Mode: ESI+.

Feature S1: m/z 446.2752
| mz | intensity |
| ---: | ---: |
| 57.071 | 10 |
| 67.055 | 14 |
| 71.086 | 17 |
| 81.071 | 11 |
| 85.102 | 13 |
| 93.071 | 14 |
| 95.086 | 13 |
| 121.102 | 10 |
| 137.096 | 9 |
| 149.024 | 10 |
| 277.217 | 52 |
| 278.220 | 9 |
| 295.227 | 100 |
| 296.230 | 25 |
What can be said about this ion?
C22H40NO8+; most likely C22H36O8 as [M+NH4]+. No structure assigned. Estimated probability 0.82. Observed at 21.6 min.
Annotated peaks: 295.227 C18H31O3+; 277.217 C18H29O2+; 149.024 C8H5O3+; 137.096 C9H13O+; 121.102 C9H13+; 95.086 C7H11+; 93.071 C7H9+; 85.102 C6H13+; 81.071 C6H9+; 71.086 C5H11+; 67.055 C5H7+; 57.071 C4H9+

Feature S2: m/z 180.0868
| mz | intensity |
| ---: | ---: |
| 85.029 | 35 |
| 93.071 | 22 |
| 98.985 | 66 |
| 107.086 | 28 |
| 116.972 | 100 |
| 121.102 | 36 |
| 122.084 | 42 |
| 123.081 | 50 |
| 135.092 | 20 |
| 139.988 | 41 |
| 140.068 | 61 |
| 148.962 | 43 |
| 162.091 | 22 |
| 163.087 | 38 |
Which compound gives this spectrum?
C6H14NO5+; most likely C6H13NO5 as [M+H]+. No structure assigned. Some main peaks are unassigned, so the spectrum may be mixed. Observed at 21.7 min.

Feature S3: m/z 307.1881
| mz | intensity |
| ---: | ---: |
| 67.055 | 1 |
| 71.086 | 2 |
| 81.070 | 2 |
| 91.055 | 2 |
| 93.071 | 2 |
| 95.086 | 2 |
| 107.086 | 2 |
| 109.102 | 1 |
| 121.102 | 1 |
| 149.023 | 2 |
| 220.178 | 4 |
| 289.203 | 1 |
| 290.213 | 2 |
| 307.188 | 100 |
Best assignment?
Composition C16H28NaO4+; not identified further. This ion alone may not settle the call. Estimated probability 0.93. Observed at 21.7 min.
Annotated peaks: 307.188 C16H28NaO4+ precursor; 121.102 C9H13+; 109.102 C8H13+; 107.086 C8H11+; 95.086 C7H11+; 93.071 C7H9+; 91.055 C7H7+; 81.070 C6H9+; 71.086 C5H11+; 67.055 C5H7+

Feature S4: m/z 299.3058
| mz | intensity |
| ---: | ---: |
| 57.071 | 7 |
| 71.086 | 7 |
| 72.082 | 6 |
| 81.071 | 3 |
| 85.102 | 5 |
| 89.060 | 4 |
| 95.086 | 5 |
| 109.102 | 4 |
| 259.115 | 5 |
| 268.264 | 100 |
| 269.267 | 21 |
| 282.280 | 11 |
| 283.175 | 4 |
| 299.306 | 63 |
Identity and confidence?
Tentatively N-[3-(methylamino)propyl]tetradecanamide, CCCCCCCCCCCCCC(=O)NCCCNC or a related isomer (C18H38N2O, [M+H]+). Estimated probability 0.64. Observed at 21.7 min.
Annotated peaks: 299.306 C18H39N2O+ precursor; 282.280 C18H36NO+ (loss of NH3); 268.264 C17H34NO+ (loss of CH5N); 95.086 C7H11+; 85.102 C6H13+; 72.082 C4H10N+; 71.086 C5H11+; 57.071 C4H9+
Structure candidates for C18H38N2O [M+H]+, most likely first: N-[3-(methylamino)propyl]tetradecanamide, CCCCCCCCCCCCCC(=O)NCCCNC, p=0.64; other, p=0.36

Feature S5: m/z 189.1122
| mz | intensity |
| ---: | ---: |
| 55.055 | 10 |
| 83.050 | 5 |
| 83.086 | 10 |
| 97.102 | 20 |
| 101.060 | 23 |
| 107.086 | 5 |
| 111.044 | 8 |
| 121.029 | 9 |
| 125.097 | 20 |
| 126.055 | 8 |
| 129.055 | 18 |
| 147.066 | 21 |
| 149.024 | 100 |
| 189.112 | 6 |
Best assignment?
C9H17O4+; most likely C9H16O4 as [M+H]+. No structure assigned. Estimated probability 0.95. Observed at 21.7 min.
Annotated peaks: 189.112 C9H17O4+ precursor; 147.066 C6H11O4+ (loss of C3H6); 129.055 C6H9O3+ (loss of C3H8O); 125.097 C8H13O+ (loss of CH2O2 + H2O); 111.044 C6H7O2+ (loss of C3H10O2); 107.086 C8H11+ (loss of CH6O4); 101.060 C5H9O2+ (loss of C4H8O2); 97.102 C7H13+ (loss of C2H4O4); 83.086 C6H11+; 83.050 C5H7O+; 55.055 C4H7+

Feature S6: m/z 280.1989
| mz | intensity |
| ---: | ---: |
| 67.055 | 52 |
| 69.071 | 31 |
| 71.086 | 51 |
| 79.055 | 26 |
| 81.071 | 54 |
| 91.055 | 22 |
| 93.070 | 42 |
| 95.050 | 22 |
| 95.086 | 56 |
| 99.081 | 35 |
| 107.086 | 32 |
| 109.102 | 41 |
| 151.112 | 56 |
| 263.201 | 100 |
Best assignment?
Best ion formula, uncertain: C17H27O3+. The selected precursor is its M+1 isotope peak. Estimated probability 0.57. Observed at 21.7 min.

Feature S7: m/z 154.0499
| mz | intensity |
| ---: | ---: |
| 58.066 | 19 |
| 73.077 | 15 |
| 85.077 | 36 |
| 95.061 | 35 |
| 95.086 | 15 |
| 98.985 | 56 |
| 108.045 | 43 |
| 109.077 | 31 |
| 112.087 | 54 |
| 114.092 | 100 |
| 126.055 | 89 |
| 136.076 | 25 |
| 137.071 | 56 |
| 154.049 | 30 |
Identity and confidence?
C7H8NO3+; most likely C7H7NO3 as [M+H]+. No structure assigned. Some main peaks are unassigned, so the spectrum may be mixed. Observed at 21.7 min.

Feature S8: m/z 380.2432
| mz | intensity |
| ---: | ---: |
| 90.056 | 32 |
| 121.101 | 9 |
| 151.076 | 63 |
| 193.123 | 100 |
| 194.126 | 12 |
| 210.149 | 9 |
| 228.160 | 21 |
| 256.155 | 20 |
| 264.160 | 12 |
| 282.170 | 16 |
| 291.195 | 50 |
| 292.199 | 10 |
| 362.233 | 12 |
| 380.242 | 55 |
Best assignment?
Losses from the precursor: H2O to 362.233. Fragments with one fitting formula: 121.101 C9H13+, 90.056 C3H8NO2+. No formula scored well. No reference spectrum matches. Observed at 21.7 min.

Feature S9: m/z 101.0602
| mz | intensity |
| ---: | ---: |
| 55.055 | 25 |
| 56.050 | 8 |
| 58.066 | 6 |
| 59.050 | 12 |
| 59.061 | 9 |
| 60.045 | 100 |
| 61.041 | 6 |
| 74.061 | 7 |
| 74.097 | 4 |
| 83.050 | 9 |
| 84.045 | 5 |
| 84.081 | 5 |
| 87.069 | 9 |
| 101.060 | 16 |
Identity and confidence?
Best ion formula, uncertain: C5H9O2+. Some main peaks are unassigned, so the spectrum may be mixed. Observed at 21.7 min.

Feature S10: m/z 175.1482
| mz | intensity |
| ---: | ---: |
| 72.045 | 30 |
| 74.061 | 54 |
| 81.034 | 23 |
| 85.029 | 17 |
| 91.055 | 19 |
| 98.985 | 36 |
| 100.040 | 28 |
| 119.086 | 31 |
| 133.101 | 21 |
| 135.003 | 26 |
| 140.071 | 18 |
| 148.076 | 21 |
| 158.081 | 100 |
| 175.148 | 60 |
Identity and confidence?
Best ion formula, uncertain: C13H19+. Some main peaks are unassigned, so the spectrum may be mixed. Observed at 21.7 min.

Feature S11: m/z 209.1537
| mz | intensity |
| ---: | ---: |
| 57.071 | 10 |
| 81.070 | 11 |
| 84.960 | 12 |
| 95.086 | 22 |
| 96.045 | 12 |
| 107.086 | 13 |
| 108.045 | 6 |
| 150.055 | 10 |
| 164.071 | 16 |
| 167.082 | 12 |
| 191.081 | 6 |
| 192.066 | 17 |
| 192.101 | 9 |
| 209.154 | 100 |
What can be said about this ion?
Best ion formula, uncertain: C13H21O2+. Estimated probability 0.80. Observed at 21.7 min.
Annotated peaks: 209.154 C13H21O2+ precursor; 107.086 C8H11+; 95.086 C7H11+; 81.070 C6H9+; 57.071 C4H9+

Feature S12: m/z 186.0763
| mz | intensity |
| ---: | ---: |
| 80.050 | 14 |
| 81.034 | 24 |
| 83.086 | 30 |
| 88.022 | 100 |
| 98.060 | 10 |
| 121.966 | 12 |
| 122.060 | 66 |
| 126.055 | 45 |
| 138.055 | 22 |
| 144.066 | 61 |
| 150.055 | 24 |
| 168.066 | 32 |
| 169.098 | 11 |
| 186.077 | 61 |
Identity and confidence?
Composition C8H12NO4+; not identified further. Estimated probability 1.00. Observed at 21.8 min.
Annotated peaks: 186.077 C8H12NO4+ precursor; 168.066 C8H10NO3+ (loss of H2O); 150.055 C8H8NO2+ (loss of 2 H2O); 144.066 C6H10NO3+ (loss of C2H2O); 138.055 C7H8NO2+ (loss of CH4O2); 126.055 C6H8NO2+ (loss of C2H4O2); 122.060 C7H8NO+ (loss of CH2O2 + H2O); 98.060 C5H8NO+ (loss of C3H4O3); 83.086 C6H11+; 81.034 C5H5O+; 80.050 C5H6N+
Structure candidates, most likely first: N-Acetyl-D-Mannosamine, CC(=O)NC(C=O)C(O)C(O)C(O)CO as [M+H-2H2O]+, p=0.22; 2-Acetamidoglucal, CC(=O)NC1=COC(CO)C(O)C1O as [M+H-H2O]+, p=0.06; CC(=O)NC1C2OCC(O2)C(O)C1O as [M+H-H2O]+, p=0.04; other, p=0.68

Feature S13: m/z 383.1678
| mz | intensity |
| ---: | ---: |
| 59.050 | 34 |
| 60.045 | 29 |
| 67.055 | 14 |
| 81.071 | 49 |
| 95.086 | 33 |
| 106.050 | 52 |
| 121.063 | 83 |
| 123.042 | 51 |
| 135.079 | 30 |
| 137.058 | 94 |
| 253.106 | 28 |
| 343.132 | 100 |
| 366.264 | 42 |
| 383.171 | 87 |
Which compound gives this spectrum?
Best ion formula, uncertain: C17H28NaO8+. This spectrum alone may not be enough to confirm it. Estimated probability 0.59. Observed at 21.8 min.
Annotated peaks: 383.171 C17H28NaO8+ precursor; 253.106 C11H18NaO5+; 137.058 C6H10NaO2+; 135.079 C7H12NaO+; 123.042 C5H8NaO2+; 121.063 C6H10NaO+; 95.086 C7H11+; 81.071 C6H9+; 67.055 C5H7+; 59.050 C3H7O+

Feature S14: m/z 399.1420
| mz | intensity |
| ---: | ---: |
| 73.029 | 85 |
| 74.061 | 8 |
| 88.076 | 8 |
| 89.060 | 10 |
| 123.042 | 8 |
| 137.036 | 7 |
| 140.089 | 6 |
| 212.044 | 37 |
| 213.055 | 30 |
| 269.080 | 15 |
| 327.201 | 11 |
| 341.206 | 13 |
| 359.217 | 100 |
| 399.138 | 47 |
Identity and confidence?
Fragments with one fitting formula: 89.060 C4H9O2+, 88.076 C4H10NO+, 74.061 C3H8NO+, 73.029 C3H5O2+. No formula scored well. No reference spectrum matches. Observed at 21.8 min.

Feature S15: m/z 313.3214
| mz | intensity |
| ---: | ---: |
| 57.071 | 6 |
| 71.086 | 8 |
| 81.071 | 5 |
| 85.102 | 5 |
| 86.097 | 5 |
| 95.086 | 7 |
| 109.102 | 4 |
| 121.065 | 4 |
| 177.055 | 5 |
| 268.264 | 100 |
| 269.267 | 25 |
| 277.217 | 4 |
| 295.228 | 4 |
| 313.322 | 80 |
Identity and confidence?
[M+H]+ of C19H40N2O; probably N-[3-(dimethylamino)propyl]tetradecanamide, CCCCCCCCCCCCCC(=O)NCCCN(C)C or a near isomer. Estimated probability 0.77. Observed at 21.8 min.
Annotated peaks: 313.322 C19H41N2O+ precursor; 268.264 C17H34NO+ (loss of C2H7N); 95.086 C7H11+; 86.097 C5H12N+; 85.102 C6H13+; 81.071 C6H9+; 71.086 C5H11+; 57.071 C4H9+
Structure candidates for C19H40N2O [M+H]+, most likely first: N-[3-(dimethylamino)propyl]tetradecanamide, CCCCCCCCCCCCCC(=O)NCCCN(C)C, p=0.77; other, p=0.23

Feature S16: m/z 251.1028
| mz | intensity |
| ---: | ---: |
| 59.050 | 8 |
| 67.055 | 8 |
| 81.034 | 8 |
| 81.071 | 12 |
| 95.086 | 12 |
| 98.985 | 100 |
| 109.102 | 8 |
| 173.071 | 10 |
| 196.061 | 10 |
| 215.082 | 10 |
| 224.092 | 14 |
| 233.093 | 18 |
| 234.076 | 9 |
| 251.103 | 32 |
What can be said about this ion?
Best ion formula, uncertain: C12H15N2O4+. Observed at 21.8 min.

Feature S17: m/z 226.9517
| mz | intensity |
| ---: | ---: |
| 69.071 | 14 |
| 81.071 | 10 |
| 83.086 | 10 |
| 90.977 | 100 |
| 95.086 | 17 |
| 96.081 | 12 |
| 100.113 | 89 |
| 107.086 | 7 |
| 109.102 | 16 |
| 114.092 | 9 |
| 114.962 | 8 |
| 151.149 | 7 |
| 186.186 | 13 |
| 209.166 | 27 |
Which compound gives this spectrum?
Reads as salt cluster ion (C3H3O6Na4+). Estimated probability 0.97. Observed at 21.8 min.

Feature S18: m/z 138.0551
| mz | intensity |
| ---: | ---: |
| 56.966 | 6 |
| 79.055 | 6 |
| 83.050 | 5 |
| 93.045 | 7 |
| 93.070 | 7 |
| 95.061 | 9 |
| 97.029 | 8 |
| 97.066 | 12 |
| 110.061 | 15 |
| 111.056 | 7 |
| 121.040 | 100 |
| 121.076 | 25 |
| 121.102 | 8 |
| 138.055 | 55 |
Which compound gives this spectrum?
Best ion formula, uncertain: C7H8NO2+. This scan alone may not settle the call. Some main peaks are unassigned, so the spectrum may be mixed. Observed at 21.8 min.

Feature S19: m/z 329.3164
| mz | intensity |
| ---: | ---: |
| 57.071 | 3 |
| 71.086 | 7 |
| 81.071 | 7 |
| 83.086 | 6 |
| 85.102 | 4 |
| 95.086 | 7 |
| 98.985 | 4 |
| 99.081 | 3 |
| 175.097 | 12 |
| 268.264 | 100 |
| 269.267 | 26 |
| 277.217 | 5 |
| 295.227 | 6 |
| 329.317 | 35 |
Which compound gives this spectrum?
Tentatively N,N-dimethyl-3-(tetradecanoylamino)propan-1-amine oxide, CCCCCCCCCCCCCC(=O)NCCC[N+](C)(C)[O-] or a related isomer (C19H40N2O2, [M+H]+). Estimated probability 0.69. Observed at 21.8 min.
Annotated peaks: 329.317 C19H41N2O2+ precursor; 268.264 C17H34NO+ (loss of C2H7NO); 95.086 C7H11+; 83.086 C6H11+; 81.071 C6H9+; 71.086 C5H11+
Structure candidates for C19H40N2O2 [M+H]+, most likely first: N,N-dimethyl-3-(tetradecanoylamino)propan-1-amine oxide, CCCCCCCCCCCCCC(=O)NCCC[N+](C)(C)[O-], p=0.69; other, p=0.31

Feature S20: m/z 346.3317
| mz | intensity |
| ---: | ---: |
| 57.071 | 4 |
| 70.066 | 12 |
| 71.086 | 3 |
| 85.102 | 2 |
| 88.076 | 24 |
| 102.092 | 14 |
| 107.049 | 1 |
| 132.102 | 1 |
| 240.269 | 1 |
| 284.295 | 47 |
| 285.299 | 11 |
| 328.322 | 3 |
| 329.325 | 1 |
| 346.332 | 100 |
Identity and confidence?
Tentatively 2-[2-(2-hydroxyethoxy)ethyl-tetradecylamino]ethanol, CCCCCCCCCCCCCCN(CCO)CCOCCO or a related isomer (C20H43NO3, [M+H]+). Estimated probability 0.54. Observed at 21.8 min.
Annotated peaks: 346.332 C20H44NO3+ precursor; 328.322 C20H42NO2+ (loss of H2O); 284.295 C18H38NO+ (loss of C2H6O2); 102.092 C5H12NO+; 88.076 C4H10NO+; 71.086 C5H11+; 70.066 C4H8N+; 57.071 C4H9+
Structure candidates for C20H43NO3 [M+H]+, most likely first: 2-[2-(2-hydroxyethoxy)ethyl-tetradecylamino]ethanol, CCCCCCCCCCCCCCN(CCO)CCOCCO, p=0.54; other, p=0.46

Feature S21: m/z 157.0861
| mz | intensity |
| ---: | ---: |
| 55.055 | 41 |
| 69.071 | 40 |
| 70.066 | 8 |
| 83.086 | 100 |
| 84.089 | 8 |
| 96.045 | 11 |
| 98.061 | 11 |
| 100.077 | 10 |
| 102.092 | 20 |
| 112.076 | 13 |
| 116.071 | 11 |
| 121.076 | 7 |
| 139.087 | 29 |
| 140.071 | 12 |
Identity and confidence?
C8H13O3+; most likely C8H12O3 as [M+H]+. No structure assigned. Estimated probability 0.74. Observed at 21.8 min.
Annotated peaks: 83.086 C6H11+ (loss of C2H2O3); 69.071 C5H9+ (loss of C3H4O3); 55.055 C4H7+

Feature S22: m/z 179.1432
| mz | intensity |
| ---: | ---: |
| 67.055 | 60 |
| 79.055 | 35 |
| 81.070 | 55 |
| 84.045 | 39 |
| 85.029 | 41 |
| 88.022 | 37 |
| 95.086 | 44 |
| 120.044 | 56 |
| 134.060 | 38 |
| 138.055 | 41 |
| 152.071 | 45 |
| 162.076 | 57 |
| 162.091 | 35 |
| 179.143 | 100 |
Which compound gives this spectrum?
Fragments with one fitting formula: 95.086 C7H11+, 81.070 C6H9+, 79.055 C6H7+. No formula scored well. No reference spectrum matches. Observed at 21.9 min.

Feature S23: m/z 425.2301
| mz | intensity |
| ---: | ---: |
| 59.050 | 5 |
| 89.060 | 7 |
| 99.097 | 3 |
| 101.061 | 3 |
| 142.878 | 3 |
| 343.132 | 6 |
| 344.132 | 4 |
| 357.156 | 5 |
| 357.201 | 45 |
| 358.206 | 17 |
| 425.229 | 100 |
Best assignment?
Composition C24H34NaO5+; not identified further. This ion alone may not settle the call. Observed at 21.9 min.

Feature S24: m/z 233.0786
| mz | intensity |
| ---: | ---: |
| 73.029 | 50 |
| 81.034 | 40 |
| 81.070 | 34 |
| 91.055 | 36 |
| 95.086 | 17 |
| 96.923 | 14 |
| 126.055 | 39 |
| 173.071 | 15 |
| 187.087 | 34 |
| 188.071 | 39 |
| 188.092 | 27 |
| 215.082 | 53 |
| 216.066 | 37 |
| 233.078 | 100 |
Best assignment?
Fragments with one fitting formula: 126.055 C6H8NO2+, 95.086 C7H11+, 91.055 C7H7+, 81.070 C6H9+, 81.034 C5H5O+, 73.029 C3H5O2+. Commonly read as 91.055 (benzyl or tropylium), though other structures fit. No formula scored well. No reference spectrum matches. Observed at 21.9 min.

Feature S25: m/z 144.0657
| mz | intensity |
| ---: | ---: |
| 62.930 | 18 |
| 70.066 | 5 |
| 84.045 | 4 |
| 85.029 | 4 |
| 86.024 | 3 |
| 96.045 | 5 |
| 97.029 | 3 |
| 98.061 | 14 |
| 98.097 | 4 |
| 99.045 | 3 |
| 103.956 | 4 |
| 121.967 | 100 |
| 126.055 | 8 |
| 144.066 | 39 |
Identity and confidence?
Composition C6H10NO3+; not identified further. This scan alone may not settle the call. Some main peaks are unassigned, so the spectrum may be mixed. Observed at 21.9 min.

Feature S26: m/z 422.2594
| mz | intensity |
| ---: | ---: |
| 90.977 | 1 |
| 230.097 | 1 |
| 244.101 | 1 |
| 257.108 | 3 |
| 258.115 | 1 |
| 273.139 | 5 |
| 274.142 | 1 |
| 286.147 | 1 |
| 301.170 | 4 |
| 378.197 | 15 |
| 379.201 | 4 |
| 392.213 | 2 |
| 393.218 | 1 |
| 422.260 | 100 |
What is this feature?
C29H32N3+; most likely C29H31N3 as [M+H]+. No structure assigned. Estimated probability 0.81. Observed at 21.9 min.
Annotated peaks: 422.260 C29H32N3+ precursor; 392.213 C27H26N3+ (loss of C2H6); 378.197 C26H24N3+ (loss of C3H8); 301.170 C21H21N2+; 273.139 C19H17N2+; 257.108 C18H13N2+; 230.097 C17H12N+
Structure candidates, most likely first: CCN=C1C=CC(=C(c2ccc(NCC)cc2)c2ccc(NCC)cc2)c2ccccc21 as [M+H]+, p=0.45; victoria blue R, CCNc1ccc(C(=C2C=CC(=[N+](C)C)C=C2)c2ccc(N(C)C)cc2)c2ccccc12 as [M+H]+, p=0.21; other, p=0.34

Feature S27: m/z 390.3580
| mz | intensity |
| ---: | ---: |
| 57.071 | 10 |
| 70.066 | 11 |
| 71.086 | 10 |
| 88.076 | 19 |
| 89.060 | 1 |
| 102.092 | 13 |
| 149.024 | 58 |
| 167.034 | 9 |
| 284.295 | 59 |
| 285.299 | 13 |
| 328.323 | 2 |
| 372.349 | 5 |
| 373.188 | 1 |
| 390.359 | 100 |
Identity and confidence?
C22H48NO4+; most likely C22H47NO4 as [M+H]+. No structure assigned. Estimated probability 0.82. Observed at 21.9 min.
Annotated peaks: 390.359 C22H48NO4+ precursor; 372.349 C22H46NO3+ (loss of H2O); 284.295 C18H38NO+; 102.092 C5H12NO+; 88.076 C4H10NO+; 71.086 C5H11+; 70.066 C4H8N+; 57.071 C4H9+
Structure candidates for C22H47NO4 [M+H]+, most likely first: CCCCCCCCCCCCCCN(CCOCCO)CCOCCO, p=0.53; other, p=0.47

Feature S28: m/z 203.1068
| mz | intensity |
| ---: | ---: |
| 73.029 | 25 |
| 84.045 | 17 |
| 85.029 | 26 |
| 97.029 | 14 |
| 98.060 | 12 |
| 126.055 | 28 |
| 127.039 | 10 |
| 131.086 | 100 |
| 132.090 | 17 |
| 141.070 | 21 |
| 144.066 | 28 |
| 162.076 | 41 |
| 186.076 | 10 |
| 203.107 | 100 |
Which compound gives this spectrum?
Best ion formula, uncertain: C13H15O2+. This spectrum alone may not be enough to confirm it. Estimated probability 0.84. Observed at 21.9 min.
Annotated peaks: 203.107 C13H15O2+ precursor; 141.070 C11H9+ (loss of C2H6O2); 131.086 C10H11+ (loss of C3H4O2); 97.029 C5H5O2+; 85.029 C4H5O2+; 73.029 C3H5O2+

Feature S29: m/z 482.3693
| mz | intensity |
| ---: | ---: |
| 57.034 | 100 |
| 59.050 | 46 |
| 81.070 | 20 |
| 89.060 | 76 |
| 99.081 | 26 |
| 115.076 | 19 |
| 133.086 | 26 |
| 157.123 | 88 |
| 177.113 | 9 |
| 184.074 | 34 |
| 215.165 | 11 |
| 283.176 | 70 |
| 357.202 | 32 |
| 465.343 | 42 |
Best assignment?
Fragments with one fitting formula: 157.123 C9H17O2+, 133.086 C6H13O3+, 115.076 C6H11O2+, 99.081 C6H11O+, 89.060 C4H9O2+, 81.070 C6H9+. Commonly read as 133.086 (polyethylene glycol unit), 89.060 (polyethylene glycol unit), though other structures fit. No formula scored well. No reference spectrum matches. Observed at 21.9 min.

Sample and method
Source: Cyrtopodium glutiniferum
Mass spectrometer: Q Exactive Plus
Preparation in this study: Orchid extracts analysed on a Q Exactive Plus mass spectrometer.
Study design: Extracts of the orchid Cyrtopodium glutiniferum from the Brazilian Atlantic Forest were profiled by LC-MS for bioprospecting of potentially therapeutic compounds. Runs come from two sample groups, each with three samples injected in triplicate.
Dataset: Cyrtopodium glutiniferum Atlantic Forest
